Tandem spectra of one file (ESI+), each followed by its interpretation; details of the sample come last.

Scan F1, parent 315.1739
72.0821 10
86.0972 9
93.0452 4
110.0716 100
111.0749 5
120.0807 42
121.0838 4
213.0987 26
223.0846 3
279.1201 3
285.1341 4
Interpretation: Low-mass fragments fit 120.0807 C8H10N+, 110.0716 C5H8N3+, 86.0972 C5H12N+. Commonly read as 120.0807 (phenylalanine immonium), 110.0716 (histidine immonium), though other structures fit. Retention 210 s.

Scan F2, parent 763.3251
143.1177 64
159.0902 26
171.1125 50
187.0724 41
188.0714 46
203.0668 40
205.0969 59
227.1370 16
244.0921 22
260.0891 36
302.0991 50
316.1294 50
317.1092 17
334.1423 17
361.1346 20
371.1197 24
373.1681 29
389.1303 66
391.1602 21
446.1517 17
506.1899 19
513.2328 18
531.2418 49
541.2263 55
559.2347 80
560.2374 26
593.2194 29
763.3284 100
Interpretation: Ion formula probably C33H47N8O13+. Retention 224 s.
Peak formulas, by exact mass: m/z 143.1177 C7H15N2O+; m/z 188.0714 C11H10NO2+; m/z 203.0668 C7H11N2O5+; m/z 244.0921 C7H12N6O4+•; m/z 302.0991 C11H16N3O7+; m/z 316.1294 C16H18N3O4+; m/z 334.1423 C17H16N7O+; m/z 513.2328 C21H33N6O9+; m/z 531.2418 C21H35N6O10+; m/z 541.2263 C22H33N6O10+; m/z 559.2347 C17H35N8O13+; m/z 593.2194 C20H33N8O13+; m/z 763.3284 C33H47N8O13+ (precursor)

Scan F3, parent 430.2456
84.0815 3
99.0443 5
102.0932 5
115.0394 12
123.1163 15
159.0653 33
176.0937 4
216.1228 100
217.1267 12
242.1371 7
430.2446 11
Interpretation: Likely COC(=O)CCC(=O)OCCN1C(C)(C)CC(OC(=O)CCC(=O)OC)CC1(C)C (C21H35NO8, [M+H]+). Class: Carboxylic acids and derivatives. Retention 233 s.
Peak formulas, by exact mass: m/z 99.0443 C5H7O2+; m/z 115.0394 C5H7O3+ (piece *C(=O)CCC(=O)OC); m/z 123.1163 C9H15+; m/z 159.0653 C7H11O4+ (piece *CCOC(=O)CCC(=O)OC); m/z 216.1228 C10H18NO4+; m/z 430.2446 C21H36NO8+ (precursor)
Chance of each structure for C21H35NO8 [M+H]+: 78% COC(=O)CCC(=O)OCCN1C(C)(C)CC(OC(=O)CCC(=O)OC)CC1(C)C; 22% not listed

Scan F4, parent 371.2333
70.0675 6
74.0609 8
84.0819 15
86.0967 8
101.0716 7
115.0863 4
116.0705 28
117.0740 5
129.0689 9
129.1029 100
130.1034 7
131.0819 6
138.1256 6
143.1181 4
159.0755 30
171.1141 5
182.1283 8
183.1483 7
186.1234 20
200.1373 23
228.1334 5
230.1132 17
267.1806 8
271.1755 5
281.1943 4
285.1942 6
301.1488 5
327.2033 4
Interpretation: Ranked ion formulas (unconfirmed): C22H31N2O3+ (score 0.17, explains 32%). Low-mass fragments fit 131.0819 C5H11N2O2+, 129.1029 C6H13N2O+, 116.0705 C5H10NO2+, 101.0716 C4H9N2O+, 86.0967 C5H12N+. Retention 203 s.

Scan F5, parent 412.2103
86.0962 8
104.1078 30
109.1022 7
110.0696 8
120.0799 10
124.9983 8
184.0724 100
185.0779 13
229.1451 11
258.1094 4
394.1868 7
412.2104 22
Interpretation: Low-mass fragments fit 104.1078 C5H14NO+, 86.0962 C5H12N+. Commonly read as 104.1078 (choline), though other structures fit. Retention 211 s.

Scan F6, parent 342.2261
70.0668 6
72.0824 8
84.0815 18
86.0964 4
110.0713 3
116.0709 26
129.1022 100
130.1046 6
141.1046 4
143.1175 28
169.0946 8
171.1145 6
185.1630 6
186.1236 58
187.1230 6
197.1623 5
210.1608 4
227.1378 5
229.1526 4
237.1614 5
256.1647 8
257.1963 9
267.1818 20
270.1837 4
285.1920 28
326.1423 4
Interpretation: Low-mass fragments fit 116.0709 C5H10NO2+, 84.0815 C5H10N+. Commonly read as 84.0815 (lysine or pipecolate immonium), though other structures fit. Retention 202 s.

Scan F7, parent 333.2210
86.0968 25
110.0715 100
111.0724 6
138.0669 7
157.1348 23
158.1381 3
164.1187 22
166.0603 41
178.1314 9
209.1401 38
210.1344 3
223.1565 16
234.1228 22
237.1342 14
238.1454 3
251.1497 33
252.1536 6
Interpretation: Low-mass fragments fit 110.0715 C5H8N3+, 86.0968 C5H12N+. Commonly read as 110.0715 (histidine immonium), 86.0968 (leucine or isoleucine immonium), though other structures fit. Retention 236 s.

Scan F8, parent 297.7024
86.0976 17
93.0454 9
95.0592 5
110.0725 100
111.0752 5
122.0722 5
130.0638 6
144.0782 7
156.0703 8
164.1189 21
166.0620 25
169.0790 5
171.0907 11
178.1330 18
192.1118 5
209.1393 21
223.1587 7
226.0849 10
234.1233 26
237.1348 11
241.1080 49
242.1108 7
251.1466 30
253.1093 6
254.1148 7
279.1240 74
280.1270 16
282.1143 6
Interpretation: Low-mass fragments fit 93.0454 C5H5N2+. Retention 226 s.

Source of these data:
Source given for the study: food metagenome
Mass spectrometer: maXis
Extract: ethanol-water (19:1)
Method: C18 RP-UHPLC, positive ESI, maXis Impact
Strain: organic, Sun Fed Ranch
Material: ground meat
Title: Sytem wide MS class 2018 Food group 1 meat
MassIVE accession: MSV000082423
